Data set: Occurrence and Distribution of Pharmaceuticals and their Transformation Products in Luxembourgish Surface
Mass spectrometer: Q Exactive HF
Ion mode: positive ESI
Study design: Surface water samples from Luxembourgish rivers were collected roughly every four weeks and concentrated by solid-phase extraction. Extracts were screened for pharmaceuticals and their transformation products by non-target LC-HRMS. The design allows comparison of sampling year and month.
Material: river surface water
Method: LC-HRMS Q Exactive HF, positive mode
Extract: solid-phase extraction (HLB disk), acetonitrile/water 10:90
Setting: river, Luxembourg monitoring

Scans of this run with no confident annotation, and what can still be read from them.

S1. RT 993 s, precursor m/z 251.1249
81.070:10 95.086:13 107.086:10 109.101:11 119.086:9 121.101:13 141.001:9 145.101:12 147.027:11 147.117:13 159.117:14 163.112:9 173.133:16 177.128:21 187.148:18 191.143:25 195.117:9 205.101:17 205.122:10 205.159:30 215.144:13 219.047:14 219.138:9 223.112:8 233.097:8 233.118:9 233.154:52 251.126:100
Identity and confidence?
Best ion formula, uncertain: C12H20NaO4+. This ion alone may not settle the call.

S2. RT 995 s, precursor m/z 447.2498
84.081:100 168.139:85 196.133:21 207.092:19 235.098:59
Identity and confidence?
[M+H]+ of C25H30N6O2, probably CCCCC(=O)NC1(C(=O)NCc2ccc(-c3ccccc3-c3nn[nH]n3)cc2)CCCC1.
Structure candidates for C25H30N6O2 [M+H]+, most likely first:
  CCCCC(=O)NC1(C(=O)NCc2ccc(-c3ccccc3-c3nn[nH]n3)cc2)CCCC1 (0.76)
  none of these (0.24)
Annotated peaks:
  84.081 C5H10N+
  168.139 C10H18NO+ (*C1(NC(=O)CCCC)CCCC1)
  196.133 C11H18NO2+ (*C(=O)C1(NC(=O)CCCC)CCCC1)
  207.092 C14H11N2+
  235.098 C14H11N4+ (*Cc1ccc(-c2ccccc2-c2nn[nH]n2)cc1)

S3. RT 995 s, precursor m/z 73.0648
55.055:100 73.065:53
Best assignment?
C4H9O+; most likely C4H8O as [M+H]+. No structure assigned. Likely class: Organooxygen compounds.
Structure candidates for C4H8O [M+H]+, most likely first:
  Butanone, CCC(C)=O (0.47)
  2-methylpropanal, CC(C)C=O (0.11)
  none of these (0.42)
Annotated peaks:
  55.055 C4H7+ (loss of H2O)
  73.065 C4H9O+ precursor

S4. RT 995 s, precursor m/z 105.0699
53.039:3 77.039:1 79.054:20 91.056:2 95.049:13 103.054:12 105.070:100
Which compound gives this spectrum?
Ion formula C8H9+; adduct and structure open.

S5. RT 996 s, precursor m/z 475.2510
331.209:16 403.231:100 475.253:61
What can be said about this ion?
C21H40NaO10+; most likely C21H40O10 as [M+Na]+. No structure assigned. Likely class: Carboxylic acids and derivatives.
Annotated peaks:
  331.209 C15H32NaO6+
  403.231 C18H36NaO8+ (loss of C3H4O2)
  475.253 C21H40NaO10+ precursor

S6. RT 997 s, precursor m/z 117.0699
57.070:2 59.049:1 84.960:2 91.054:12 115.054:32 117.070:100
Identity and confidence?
Ion formula C9H9+; adduct and structure open.

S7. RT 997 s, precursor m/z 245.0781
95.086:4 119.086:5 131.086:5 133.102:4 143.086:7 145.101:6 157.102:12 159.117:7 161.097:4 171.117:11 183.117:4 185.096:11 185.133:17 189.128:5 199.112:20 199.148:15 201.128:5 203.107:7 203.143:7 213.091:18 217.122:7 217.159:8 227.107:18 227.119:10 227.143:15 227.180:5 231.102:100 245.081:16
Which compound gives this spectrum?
Ion formula C12H14NaO4+; adduct and structure open. This ion alone may not settle the call.

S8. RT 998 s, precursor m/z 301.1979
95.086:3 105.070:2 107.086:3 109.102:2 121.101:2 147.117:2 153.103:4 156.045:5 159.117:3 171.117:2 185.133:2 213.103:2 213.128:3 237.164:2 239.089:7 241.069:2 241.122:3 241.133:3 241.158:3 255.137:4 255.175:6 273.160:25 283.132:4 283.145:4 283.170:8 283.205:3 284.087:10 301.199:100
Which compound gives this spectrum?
Fragments with one fitting formula: 171.117 C13H15+, 159.117 C12H15+, 147.117 C11H15+, 121.101 C9H13+, 109.102 C8H13+, 107.086 C8H11+, 105.070 C8H9+, 95.086 C7H11+. No confident formula. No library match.

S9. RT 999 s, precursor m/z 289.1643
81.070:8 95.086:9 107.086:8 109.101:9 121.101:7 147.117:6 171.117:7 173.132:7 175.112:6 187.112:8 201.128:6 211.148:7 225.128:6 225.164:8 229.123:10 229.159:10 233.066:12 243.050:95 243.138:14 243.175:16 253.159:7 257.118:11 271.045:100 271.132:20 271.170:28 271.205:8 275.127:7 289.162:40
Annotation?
Best ion formula, uncertain: C14H25O6+. This ion alone may not settle the call. Much of the strong signal is not assigned to this ion.

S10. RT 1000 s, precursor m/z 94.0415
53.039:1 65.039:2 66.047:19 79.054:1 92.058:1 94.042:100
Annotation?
Losses from the precursor: CO to 66.047. Fragments with one fitting formula: 65.039 C5H5+, 53.039 C4H5+. No confident formula. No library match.

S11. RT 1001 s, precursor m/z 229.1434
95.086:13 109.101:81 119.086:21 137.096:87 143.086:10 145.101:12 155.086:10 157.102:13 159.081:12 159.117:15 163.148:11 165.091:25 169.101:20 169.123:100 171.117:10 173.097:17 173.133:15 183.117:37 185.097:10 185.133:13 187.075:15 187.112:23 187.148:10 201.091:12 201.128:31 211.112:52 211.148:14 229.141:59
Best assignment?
C12H21O4+; most likely C12H20O4 as [M+H]+. No structure assigned.
Structure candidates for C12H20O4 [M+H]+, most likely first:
  COC(=O)C1CCC(C)(C(=O)OC)C1(C)C (0.07)
  1,10-dimethyl ester-2-decenedioic acid, COC(=O)C=CCCCCCCC(=O)OC (0.05)
  none of these (0.88)
Annotated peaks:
  95.086 C7H11+
  109.101 C8H13+
  119.086 C9H11+
  137.096 C9H13O+ (loss of C3H8O3)
  143.086 C11H11+ (loss of CH10O4)
  145.101 C11H13+ (loss of CH8O4)
  157.102 C12H13+ (loss of H8O4)
  159.081 C11H11O+ (loss of CH10O3)
  165.091 C10H13O2+ (loss of C2H8O2)
  169.123 C10H17O2+ (loss of C2H4O2)
  229.141 C12H21O4+ precursor

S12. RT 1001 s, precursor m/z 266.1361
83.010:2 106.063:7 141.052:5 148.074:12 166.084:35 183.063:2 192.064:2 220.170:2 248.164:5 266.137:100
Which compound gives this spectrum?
Tentatively Icaridin acid, CCC(C)OC(=O)N1CCCCC1CC(=O)O or a related isomer (C12H21NO4, [M+Na]+).
Annotated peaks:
  83.010 C2H4NaO2+
  106.063 C5H9NNa+
  141.052 C5H10NaO3+
  148.074 C7H11NNaO+
  166.084 C7H13NNaO2+
  183.063 C7H12NaO4+ (loss of C5H9N)
  192.064 C8H11NNaO3+ (loss of C4H10O)
  266.137 C12H21NNaO4+ precursor

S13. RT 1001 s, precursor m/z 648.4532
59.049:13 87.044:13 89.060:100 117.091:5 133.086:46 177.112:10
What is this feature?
C30H66NO13+; most likely C30H62O13 as [M+NH4]+. No structure assigned.
Structure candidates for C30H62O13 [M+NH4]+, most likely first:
  CC(CO)OCC(C)OCC(C)OCC(C)OCC(C)OCC(C)OCCOCCOCCOCCOCCOCCO (in silico) (0.10)
  CCCCCCOCCOCCOCCOCCOCCOCCOCCOCCOCCOCCOCCOCCO (0.03)
  none of these (0.87)
Annotated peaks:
  59.049 C3H7O+
  87.044 C4H7O2+
  89.060 C4H9O2+
  117.091 C6H13O2+
  133.086 C6H13O3+
  177.112 C8H17O4+

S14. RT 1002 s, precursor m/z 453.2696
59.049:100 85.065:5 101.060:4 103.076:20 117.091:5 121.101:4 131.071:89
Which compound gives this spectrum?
Best ion formula, uncertain: C21H41O10+.
Annotated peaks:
  59.049 C3H7O+
  85.065 C5H9O+
  101.060 C5H9O2+
  103.076 C5H11O2+
  117.091 C6H13O2+
  121.101 C9H13+
  131.071 C6H11O3+

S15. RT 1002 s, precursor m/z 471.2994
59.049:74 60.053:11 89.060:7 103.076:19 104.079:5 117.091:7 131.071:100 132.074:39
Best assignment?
C21H44NO10+; most likely C21H40O10 as [M+NH4]+. No structure assigned. The selected precursor is its M+1 isotope peak.
